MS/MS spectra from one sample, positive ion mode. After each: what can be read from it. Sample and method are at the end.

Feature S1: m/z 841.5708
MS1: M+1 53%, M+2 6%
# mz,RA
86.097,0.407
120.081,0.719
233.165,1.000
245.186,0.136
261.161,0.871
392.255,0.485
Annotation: Fragments with one fitting formula: 120.081 C8H10N+, 86.097 C5H12N+. Commonly read as 120.081 (phenylalanine immonium), 86.097 (leucine or isoleucine immonium), though other structures fit. RT 315 s. CE 30.

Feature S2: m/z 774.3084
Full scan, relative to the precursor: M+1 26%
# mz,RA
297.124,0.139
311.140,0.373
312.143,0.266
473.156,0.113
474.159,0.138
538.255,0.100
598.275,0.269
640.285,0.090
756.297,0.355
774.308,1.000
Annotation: Ion C40H45N4O12+, likely [M+H]+ of C40H44N4O12; structure open. Likely class: Tetrapyrroles and derivatives. What was isolated is the M+1 isotope of that ion. Confidence 0.84. RT 345 s. CE 30.

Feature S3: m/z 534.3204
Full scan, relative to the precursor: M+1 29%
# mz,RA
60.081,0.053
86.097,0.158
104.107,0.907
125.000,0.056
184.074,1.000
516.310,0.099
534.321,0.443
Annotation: Probably PC 18:2, C26H48NO8P, as [M+H]+. Confidence 0.88. RT 348 s. CE 30.
Peak assignments: 60.081: C3H10N+; 86.097: C5H12N+; 104.107: C5H14NO+; 125.000: C2H6O4P+; 184.074: C5H15NO4P+; 516.310: C26H47NO7P+ (loss of H2O); 534.321: C26H49NO8P+ precursor

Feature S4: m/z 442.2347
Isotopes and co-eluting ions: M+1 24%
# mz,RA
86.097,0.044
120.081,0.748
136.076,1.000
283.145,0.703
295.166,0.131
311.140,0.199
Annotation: Ion C24H32N3O5+, likely [M+H]+ of C24H31N3O5; structure open. Likely class: Carboxylic acids and derivatives. Confidence 0.99. RT 353 s. CE 30.
Peak assignments: 86.097: C5H12N+; 120.081: C8H10N+; 136.076: C8H10NO+; 283.145: C17H19N2O2+; 295.166: C15H23N2O4+; 311.140: C18H19N2O3+
Chance of each structure for C24H31N3O5 [M+H]+: Tyr-Phe-Leu, CC(C)CC(NC(=O)C(Cc1ccccc1)NC(=O)C(N)Cc1ccc(O)cc1)C(=O)O: 9%; Phe-Tyr-Leu, CC(C)CC(NC(=O)C(Cc1ccc(O)cc1)NC(=O)C(N)Cc1ccccc1)C(=O)O: 8%; Phe-Tyr-Ile, CCC(C)C(NC(=O)C(Cc1ccc(O)cc1)NC(=O)C(N)Cc1ccccc1)C(=O)O: 6%; Tyr-Phe-Ile, CCC(C)C(NC(=O)C(Cc1ccccc1)NC(=O)C(N)Cc1ccc(O)cc1)C(=O)O: 4%; other: 73%

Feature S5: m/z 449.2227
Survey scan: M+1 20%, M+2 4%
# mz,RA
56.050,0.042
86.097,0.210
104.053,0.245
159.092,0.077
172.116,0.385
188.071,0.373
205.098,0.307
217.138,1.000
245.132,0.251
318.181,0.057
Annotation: Ion C22H33N4O4S+, likely [M+H]+ of C22H32N4O4S; structure open. Confidence 0.71. RT 357 s. CE 30.
Peak assignments: 56.050: C3H6N+; 86.097: C5H12N+; 104.053: C4H10NS+; 159.092: C10H11N2+; 172.116: C9H18NS+; 188.071: C11H10NO2+; 205.098: C11H13N2O2+; 217.138: C10H21N2OS+; 318.181: C17H24N3O3+
Chance of each structure for C22H32N4O4S [M+H]+: CSCCC(N)C(=O)NC(CC(C)C)C(=O)NC(Cc1c[nH]c2ccccc12)C(=O)O: 14%; CCC(C)C(N)C(=O)NC(CCSC)C(=O)NC(Cc1c[nH]c2ccccc12)C(=O)O: 9%; CCC(C)C(NC(=O)C(N)CCSC)C(=O)NC(Cc1c[nH]c2ccccc12)C(=O)O: 7%; CSCCC(NC(=O)C(N)CC(C)C)C(=O)NC(Cc1c[nH]c2ccccc12)C(=O)O: 6%; other: 64%

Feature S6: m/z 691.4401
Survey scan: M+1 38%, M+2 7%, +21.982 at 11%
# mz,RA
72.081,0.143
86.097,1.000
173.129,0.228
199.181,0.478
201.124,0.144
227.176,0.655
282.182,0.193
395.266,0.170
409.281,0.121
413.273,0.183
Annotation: Fragments with one fitting formula: 173.129 C8H17N2O2+, 86.097 C5H12N+, 72.081 C4H10N+. Commonly read as 86.097 (leucine or isoleucine immonium), though other structures fit. Tentative formulas, best first: C35H59N6O8+, score 0.11. RT 360 s. CE 30.

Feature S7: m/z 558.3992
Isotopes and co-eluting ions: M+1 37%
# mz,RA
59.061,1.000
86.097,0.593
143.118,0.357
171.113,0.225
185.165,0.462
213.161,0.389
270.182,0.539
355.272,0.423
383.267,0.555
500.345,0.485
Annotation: Fragments with one fitting formula: 171.113 C8H15N2O2+, 143.118 C7H15N2O+, 86.097 C5H12N+, 59.061 C2H7N2+. Commonly read as 86.097 (leucine or isoleucine immonium), though other structures fit. RT 361 s. CE 30.

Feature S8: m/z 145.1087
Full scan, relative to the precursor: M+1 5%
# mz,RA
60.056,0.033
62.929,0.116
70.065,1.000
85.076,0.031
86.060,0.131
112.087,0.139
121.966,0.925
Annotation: Ion C5H13N4O+, likely [M+H]+ of C5H12N4O; structure open. RT 367 s. CE 30.

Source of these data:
Species: Homo sapiens
Instrument: Thermo Q Exactive Plus Orbitrap
Sample: material: jejunum lumen supernatant; time: time point 3; method: HILIC, positive mode; factor: Time point 3
Project: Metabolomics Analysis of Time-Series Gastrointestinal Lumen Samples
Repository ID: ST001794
